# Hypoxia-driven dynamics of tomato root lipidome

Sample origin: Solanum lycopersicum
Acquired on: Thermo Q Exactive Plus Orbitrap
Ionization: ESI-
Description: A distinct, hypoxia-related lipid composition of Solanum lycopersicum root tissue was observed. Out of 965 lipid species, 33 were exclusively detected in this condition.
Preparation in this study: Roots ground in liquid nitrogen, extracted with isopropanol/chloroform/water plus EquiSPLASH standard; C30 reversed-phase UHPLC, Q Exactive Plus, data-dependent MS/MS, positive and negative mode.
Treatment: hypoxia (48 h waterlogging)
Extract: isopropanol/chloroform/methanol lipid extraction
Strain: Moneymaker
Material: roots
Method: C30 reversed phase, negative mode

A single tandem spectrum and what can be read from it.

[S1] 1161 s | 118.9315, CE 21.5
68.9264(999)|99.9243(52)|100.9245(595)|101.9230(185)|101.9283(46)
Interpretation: Reads as inorganic or metal-containing ion. The spectrum may be mixed.
